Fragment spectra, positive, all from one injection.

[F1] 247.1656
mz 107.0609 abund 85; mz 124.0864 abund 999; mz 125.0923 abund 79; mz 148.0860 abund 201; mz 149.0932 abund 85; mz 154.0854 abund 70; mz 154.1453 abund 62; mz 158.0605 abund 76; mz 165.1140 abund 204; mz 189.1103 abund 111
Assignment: Best ion formula, uncertain: C12H19N6+. This scan alone may not settle the call. Confidence 0.89. Retention 8.4 min.

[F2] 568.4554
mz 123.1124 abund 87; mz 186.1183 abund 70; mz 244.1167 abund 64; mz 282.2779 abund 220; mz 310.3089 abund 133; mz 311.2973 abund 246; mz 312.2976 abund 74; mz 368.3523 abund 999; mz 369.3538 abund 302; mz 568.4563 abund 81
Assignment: Likely formula C33H61NO6 ([M+H]+, ion C33H62NO6+). This scan alone may not settle the call. Confidence 0.79. Retention 8.4 min.
Structure candidates for C33H61NO6 [M+H]+, most likely first: CCCCCCCCCCCCCCCCCC(=O)OCCN1C(C)(C)CC(OC(=O)CCC(=O)O)CC1(C)C (in silico): 15% | none of these: 85%

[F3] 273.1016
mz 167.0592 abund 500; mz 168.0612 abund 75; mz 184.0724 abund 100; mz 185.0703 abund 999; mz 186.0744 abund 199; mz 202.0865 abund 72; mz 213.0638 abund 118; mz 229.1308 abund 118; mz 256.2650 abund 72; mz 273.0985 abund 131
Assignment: Best ion formula, uncertain: C18H13N2O+. Confidence 0.60. Retention 8.4 min.
Structure candidates for C18H12N2O [M+H]+, most likely first: phenyl(9H-pyrido[3,4-b]indol-1-yl)methanone, O=C(c1ccccc1)c1nccc2c1[nH]c1ccccc12: 13% | none of these: 87%

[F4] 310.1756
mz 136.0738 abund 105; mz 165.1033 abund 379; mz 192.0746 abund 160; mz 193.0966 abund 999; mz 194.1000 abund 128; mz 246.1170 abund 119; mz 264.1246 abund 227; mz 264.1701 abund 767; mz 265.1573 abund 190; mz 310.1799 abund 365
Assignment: Likely formula C15H23N3O4 ([M+H]+, ion C15H24N3O4+). Confidence 0.81. Retention 8.4 min.

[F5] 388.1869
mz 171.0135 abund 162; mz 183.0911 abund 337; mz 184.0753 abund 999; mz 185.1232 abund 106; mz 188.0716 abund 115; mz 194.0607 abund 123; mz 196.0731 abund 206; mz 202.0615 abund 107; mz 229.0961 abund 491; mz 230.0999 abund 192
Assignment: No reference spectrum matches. No formula scored well. Retention 8.4 min.

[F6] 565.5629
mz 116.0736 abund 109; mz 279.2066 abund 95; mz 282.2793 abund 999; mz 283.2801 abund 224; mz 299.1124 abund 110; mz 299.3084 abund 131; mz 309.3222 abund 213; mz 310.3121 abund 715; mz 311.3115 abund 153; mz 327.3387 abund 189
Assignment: Best ion formula, uncertain: C36H73N2O2+. This scan alone may not settle the call. Retention 8.6 min.

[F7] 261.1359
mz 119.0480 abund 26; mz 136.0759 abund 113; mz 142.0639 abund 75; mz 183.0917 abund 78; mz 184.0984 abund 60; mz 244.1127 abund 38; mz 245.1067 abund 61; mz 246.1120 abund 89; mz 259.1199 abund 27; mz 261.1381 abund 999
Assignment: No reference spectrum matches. Tentative formulas, best first: C11H22N2O3P+ 0.08. Fragments with one fitting formula: 142.0639 C10H8N+. Retention 8.7 min.

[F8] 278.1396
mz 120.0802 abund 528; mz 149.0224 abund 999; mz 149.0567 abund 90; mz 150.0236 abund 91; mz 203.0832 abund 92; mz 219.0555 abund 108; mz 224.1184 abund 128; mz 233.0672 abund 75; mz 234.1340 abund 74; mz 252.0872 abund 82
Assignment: Likely formula C15H19NO4 ([M+H]+, ion C15H20NO4+). This scan alone may not settle the call. Confidence 0.74. Retention 8.7 min.

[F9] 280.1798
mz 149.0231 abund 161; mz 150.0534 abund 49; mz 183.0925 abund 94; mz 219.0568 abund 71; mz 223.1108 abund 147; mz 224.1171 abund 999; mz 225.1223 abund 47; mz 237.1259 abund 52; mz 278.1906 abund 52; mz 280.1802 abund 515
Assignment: Best ion formula, uncertain: C18H22N3+. Confidence 0.58. Retention 8.8 min.

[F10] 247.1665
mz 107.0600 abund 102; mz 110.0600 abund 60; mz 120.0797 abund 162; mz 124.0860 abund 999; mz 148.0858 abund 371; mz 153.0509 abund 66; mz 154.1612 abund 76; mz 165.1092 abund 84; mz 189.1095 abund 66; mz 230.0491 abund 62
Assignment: Best ion formula, uncertain: C12H19N6+. This ion alone may not settle the call. Confidence 0.63. Retention 8.8 min.

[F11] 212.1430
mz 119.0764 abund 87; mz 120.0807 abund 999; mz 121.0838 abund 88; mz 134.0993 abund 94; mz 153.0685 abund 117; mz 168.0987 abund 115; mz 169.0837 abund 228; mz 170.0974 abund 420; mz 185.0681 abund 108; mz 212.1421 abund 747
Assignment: Likely formula C15H17N ([M+H]+, ion C15H18N+). Likely class: Benzene and substituted derivatives. This scan alone may not settle the call. Confidence 0.93. Retention 8.8 min.
Structure candidates for C15H17N [M+H]+, most likely first: N-phenyl-4-propan-2-ylaniline, CC(C)c1ccc(Nc2ccccc2)cc1: 48% | none of these: 52%

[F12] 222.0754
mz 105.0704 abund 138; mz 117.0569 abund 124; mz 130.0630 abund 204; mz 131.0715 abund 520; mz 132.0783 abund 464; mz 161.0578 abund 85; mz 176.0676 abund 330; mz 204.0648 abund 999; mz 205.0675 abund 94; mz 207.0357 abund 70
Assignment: Likely formula C11H11NO4 ([M+H]+, ion C11H12NO4+). This scan alone may not settle the call. Confidence 0.84. Retention 8.9 min.

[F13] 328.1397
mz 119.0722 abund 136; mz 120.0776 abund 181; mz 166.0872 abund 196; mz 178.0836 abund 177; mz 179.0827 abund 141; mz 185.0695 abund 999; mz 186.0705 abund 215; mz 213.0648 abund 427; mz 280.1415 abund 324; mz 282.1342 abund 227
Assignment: Best ion formula, uncertain: C16H18N5O3+. Confidence 0.54. Retention 8.9 min.

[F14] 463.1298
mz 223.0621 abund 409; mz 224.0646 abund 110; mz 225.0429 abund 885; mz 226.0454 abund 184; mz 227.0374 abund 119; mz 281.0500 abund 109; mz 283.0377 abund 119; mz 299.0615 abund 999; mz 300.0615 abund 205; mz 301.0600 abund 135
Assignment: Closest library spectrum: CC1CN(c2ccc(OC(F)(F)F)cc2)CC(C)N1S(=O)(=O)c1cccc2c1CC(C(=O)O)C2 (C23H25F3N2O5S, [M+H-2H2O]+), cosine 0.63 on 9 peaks; too weak to name it. No formula scored well. Retention 9.2 min.

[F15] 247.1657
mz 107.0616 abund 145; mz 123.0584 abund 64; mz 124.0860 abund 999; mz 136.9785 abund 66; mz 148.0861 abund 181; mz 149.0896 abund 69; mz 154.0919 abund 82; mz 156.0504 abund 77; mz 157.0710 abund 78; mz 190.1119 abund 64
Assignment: Best ion formula, uncertain: C12H19N6+. Confidence 0.89. Retention 9.3 min.

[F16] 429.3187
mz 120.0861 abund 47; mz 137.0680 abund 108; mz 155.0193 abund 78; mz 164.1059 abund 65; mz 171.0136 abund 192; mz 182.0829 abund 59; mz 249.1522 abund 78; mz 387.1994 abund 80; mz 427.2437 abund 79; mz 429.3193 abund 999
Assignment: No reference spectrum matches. No formula scored well. Retention 9.4 min.

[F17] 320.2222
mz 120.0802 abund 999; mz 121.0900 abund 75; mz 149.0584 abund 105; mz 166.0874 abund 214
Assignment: [M+H]+ of C19H29NO3; probably Phe-C10:0, CCCCCCCCCC(=O)NC(Cc1ccccc1)C(=O)O or a near isomer. Likely class: Carboxylic acids and derivatives. Confidence 0.74. Retention 9.4 min.
Structure candidates for C19H29NO3 [M+H]+, most likely first: Phe-C10:0, CCCCCCCCCC(=O)NC(Cc1ccccc1)C(=O)O: 43% | 2-(3,7-dimethyloctanoylamino)-3-phenylpropanoic acid, CC(C)CCCC(C)CC(=O)NC(Cc1ccccc1)C(=O)O: 3% | none of these: 54%

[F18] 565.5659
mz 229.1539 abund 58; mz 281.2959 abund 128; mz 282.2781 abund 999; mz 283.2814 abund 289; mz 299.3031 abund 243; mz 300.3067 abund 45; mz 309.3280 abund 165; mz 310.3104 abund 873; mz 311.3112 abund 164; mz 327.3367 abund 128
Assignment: [M+H]+ of C36H72N2O2; probably N-[2-(hexadecanoylamino)ethyl]octadecanamide, CCCCCCCCCCCCCCCCCC(=O)NCCNC(=O)CCCCCCCCCCCCCCC or a near isomer. Likely class: Fatty Acyls. This scan alone may not settle the call. Confidence 0.74. Retention 9.4 min.
Structure candidates for C36H72N2O2 [M+H]+, most likely first: N-[2-(hexadecanoylamino)ethyl]octadecanamide, CCCCCCCCCCCCCCCCCC(=O)NCCNC(=O)CCCCCCCCCCCCCCC: 74% | none of these: 26%

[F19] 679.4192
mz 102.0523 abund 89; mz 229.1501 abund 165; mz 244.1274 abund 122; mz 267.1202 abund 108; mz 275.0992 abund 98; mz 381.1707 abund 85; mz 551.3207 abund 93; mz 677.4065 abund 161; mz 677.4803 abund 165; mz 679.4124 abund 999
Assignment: Best ion formula, uncertain: C39H60NaO8+. This ion alone may not settle the call. Retention 9.4 min.

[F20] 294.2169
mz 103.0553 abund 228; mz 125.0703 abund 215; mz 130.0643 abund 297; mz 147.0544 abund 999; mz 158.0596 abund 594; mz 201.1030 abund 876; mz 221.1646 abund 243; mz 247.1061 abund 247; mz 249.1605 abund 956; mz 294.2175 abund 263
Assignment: Best ion formula, uncertain: C16H28N3O2+. This scan alone may not settle the call. Retention 9.6 min.

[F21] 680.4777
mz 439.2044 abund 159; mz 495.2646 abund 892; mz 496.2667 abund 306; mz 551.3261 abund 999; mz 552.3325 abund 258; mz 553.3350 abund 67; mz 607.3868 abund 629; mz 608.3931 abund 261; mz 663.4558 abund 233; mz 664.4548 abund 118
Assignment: Likely Tris(2,4-di-tert-butylphenyl)phosphate, CC(C)(C)c1ccc(OP(=O)(Oc2ccc(C(C)(C)C)cc2C(C)(C)C)Oc2ccc(C(C)(C)C)cc2C(C)(C)C)c(C(C)(C)C)c1 (C42H63O4P, [M+NH4]+). Confidence 0.79. Retention 9.8 min.
Structure candidates for C42H63O4P [M+NH4]+, most likely first: Tris(2,4-di-tert-butylphenyl)phosphate, CC(C)(C)c1ccc(OP(=O)(Oc2ccc(C(C)(C)C)cc2C(C)(C)C)Oc2ccc(C(C)(C)C)cc2C(C)(C)C)c(C(C)(C)C)c1: 79% | none of these: 21%

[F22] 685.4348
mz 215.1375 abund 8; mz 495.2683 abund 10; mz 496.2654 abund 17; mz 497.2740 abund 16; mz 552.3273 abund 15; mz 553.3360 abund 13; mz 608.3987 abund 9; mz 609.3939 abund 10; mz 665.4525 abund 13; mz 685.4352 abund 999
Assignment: Best ion formula, uncertain: C42H63NaO4P+. This ion alone may not settle the call. Retention 9.8 min.

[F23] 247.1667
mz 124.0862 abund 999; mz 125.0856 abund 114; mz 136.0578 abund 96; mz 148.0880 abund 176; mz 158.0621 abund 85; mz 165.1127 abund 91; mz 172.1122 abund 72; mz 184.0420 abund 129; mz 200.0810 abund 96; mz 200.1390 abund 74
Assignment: The ion is C12H19N6+. This scan alone may not settle the call. Confidence 0.93. Retention 9.8 min.

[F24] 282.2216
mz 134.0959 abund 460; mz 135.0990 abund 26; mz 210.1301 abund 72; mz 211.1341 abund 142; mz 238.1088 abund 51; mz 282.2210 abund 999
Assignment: Tentatively DBDPA, CC(C)(C)c1ccc(Nc2ccc(C(C)(C)C)cc2)cc1 or a related isomer (C20H27N, [M+H]+). This scan alone may not settle the call. Confidence 0.53. Retention 9.8 min.
Structure candidates for C20H27N [M+H]+, most likely first: DBDPA, CC(C)(C)c1ccc(Nc2ccc(C(C)(C)C)cc2)cc1: 25% | none of these: 75%

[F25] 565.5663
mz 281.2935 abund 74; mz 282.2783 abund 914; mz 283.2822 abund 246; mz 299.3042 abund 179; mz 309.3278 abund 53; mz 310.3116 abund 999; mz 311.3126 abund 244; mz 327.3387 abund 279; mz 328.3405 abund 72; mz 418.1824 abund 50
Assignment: The ion is C36H73N2O2+. This scan alone may not settle the call. Retention 10.0 min.

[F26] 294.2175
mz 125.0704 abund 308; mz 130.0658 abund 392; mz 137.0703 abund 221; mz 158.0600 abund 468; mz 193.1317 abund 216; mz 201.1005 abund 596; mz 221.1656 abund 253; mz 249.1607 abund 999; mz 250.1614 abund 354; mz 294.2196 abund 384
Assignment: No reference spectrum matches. No formula scored well. Fragments with one fitting formula: 137.0703 C7H9N2O+, 125.0704 C6H9N2O+. Retention 10.0 min.

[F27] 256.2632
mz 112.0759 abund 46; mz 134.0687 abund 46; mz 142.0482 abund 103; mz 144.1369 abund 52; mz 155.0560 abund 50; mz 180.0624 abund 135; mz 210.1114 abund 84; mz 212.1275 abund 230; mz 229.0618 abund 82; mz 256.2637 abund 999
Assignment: Best ion formula, uncertain: C16H34NO+. Retention 10.1 min.

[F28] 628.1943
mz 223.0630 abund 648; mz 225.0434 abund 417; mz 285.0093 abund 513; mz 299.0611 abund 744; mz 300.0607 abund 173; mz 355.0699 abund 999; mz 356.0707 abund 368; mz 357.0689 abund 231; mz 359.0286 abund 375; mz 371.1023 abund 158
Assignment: Likely siloxane background ion. Confidence 0.95. Retention 10.1 min.

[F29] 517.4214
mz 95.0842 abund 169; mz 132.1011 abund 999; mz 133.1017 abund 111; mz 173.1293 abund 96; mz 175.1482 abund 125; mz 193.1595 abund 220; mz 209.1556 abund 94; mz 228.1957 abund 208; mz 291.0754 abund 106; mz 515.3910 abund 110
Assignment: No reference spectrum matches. No formula scored well. Retention 10.3 min.

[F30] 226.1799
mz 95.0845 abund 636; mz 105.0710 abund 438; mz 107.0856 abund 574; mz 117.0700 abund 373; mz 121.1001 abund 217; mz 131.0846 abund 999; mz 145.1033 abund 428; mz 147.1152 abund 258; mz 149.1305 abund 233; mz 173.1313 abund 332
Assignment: The ion is C13H24NO2+. This scan alone may not settle the call. Confidence 0.96. Retention 10.3 min.

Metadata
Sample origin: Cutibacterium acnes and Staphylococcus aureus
Acquired on: maXis
Preparation in this study: Supernatant freeze-dried, extracted with methanol-water (4:1); UPLC C18 Kinetex 1.7 um 50x2.1 mm, maXis Q-TOF, ESI positive.
Sample metadata: time: day 8; material: culture supernatant; medium: BHI broth, anaerobic; treatment: coculture; extract: methanol-water (4:1); strain: KPA171202 and JE2
Dataset: C.acnes and S.aureus BHI coculture
